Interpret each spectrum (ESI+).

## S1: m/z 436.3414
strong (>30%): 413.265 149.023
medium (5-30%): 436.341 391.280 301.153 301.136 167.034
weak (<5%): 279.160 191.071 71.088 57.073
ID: The ion is C26H46NO4+. A better scan would help confirm this. Some main peaks are unassigned, so the spectrum may be mixed. tR 533 s.

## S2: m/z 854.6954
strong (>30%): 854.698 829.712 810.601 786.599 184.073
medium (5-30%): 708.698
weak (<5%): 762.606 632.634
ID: Best ion formula, uncertain: C50H97NO7P+. Some main peaks are unassigned, so the spectrum may be mixed. tR 534 s.

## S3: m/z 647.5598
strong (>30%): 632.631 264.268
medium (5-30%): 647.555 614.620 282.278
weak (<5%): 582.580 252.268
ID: The ion is C39H76NaO5+. This ion alone may not settle the call. Some main peaks are unassigned, so the spectrum may be mixed. tR 536 s.

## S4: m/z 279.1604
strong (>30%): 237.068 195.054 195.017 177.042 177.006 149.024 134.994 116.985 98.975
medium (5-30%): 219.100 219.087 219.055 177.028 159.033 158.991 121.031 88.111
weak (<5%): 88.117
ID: Ion C16H23O4+, likely [M+H]+ of C16H22O4; structure open. Some main peaks are unassigned, so the spectrum may be mixed. tR 538 s.

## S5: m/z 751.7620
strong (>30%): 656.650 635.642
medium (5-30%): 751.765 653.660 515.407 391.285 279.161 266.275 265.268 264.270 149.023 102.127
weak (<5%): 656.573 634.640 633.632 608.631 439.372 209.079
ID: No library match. Ranked ion formulas (unconfirmed): C48H99N2O3+ 0.11. Small ions: 102.127 C6H16N+. tR 538 s.

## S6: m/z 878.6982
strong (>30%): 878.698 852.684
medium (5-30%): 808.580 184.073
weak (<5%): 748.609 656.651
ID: Best ion formula, uncertain: C52H97NO7P+. A better scan would help confirm this. tR 539 s.
Fragment ions: m/z 184.073 C5H15NO4P+; m/z 852.684 C50H95NO7P+ (C2H2 lost); m/z 878.698 C52H97NO7P+ (precursor)

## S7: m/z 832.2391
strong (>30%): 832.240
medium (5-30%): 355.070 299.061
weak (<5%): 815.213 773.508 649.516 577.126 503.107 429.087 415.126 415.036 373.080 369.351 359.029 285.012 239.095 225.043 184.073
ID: Reads as siloxane background ion. A better scan would help confirm this. tR 542 s.

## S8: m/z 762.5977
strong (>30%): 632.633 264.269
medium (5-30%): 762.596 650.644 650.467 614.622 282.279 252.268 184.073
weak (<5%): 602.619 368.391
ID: Best ion formula, uncertain: C42H85NO8P+. tR 544 s.

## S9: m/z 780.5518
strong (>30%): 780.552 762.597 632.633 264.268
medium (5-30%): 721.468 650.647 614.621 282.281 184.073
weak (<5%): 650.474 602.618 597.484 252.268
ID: Best ion formula, uncertain: C44H79NO8P+. Some main peaks are unassigned, so the spectrum may be mixed. tR 544 s.

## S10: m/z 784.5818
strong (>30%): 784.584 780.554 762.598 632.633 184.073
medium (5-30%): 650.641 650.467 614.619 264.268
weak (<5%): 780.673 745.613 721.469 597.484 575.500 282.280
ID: Likely the lipid PC 36:3 (C44H82NO8P, [M+H]+). tR 544 s.
Fragment ions: m/z 184.073 C5H15NO4P+; m/z 264.268 C18H34N+; m/z 597.484 C32H70O7P+; m/z 614.619 C42H80NO+; m/z 632.633 C42H82NO2+; m/z 784.584 C44H83NO8P+ (precursor)

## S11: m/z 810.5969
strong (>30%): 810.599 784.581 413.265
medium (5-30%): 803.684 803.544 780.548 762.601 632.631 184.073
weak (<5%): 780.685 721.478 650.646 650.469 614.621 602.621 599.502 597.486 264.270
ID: Likely the lipid PC 38:4 (C46H84NO8P, [M+H]+). tR 545 s.
Fragment ions: m/z 184.073 C5H15NO4P+; m/z 264.270 C18H34N+; m/z 413.265 C19H42O7P+; m/z 599.502 C39H67O4+; m/z 614.621 C42H80NO+; m/z 632.631 C42H82NO2+; m/z 780.548 C44H79NO8P+ (C2H6 lost); m/z 784.581 C44H83NO8P+ (C2H2 lost); m/z 810.599 C46H85NO8P+ (precursor)

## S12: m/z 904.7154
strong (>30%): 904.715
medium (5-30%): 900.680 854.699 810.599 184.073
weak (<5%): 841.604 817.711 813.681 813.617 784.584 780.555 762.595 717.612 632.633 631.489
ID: Best ion formula, uncertain: C54H99NO7P+. A better scan would help confirm this. tR 545 s.
Fragment ions: m/z 184.073 C5H15NO4P+; m/z 854.699 C50H97NO7P+ (C4H2 lost); m/z 904.715 C54H99NO7P+ (precursor)

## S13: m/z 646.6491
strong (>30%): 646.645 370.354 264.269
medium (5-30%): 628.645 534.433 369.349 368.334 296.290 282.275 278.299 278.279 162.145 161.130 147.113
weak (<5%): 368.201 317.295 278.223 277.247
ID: The ion is C43H84NO2+. This ion alone may not settle the call. tR 546 s.

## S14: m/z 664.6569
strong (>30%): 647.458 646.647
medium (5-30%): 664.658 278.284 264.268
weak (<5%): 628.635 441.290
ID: The ion is C43H86NO3+. Some main peaks are unassigned, so the spectrum may be mixed. tR 546 s.

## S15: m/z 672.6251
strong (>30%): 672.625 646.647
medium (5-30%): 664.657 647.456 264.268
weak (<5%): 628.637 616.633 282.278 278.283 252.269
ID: The ion is C42H83NNaO3+. A better scan would help confirm this. tR 547 s.

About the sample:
Organism or sample type: Homo sapiens
Study design: Human plasma lipidomics after dietary interventions: a saturated versus monounsaturated fat diet for 4 weeks, or overfeeding for 2 weeks. Runs are mostly individual plasma samples plus reference pooled samples.
Run details: material: plasma
Dataset: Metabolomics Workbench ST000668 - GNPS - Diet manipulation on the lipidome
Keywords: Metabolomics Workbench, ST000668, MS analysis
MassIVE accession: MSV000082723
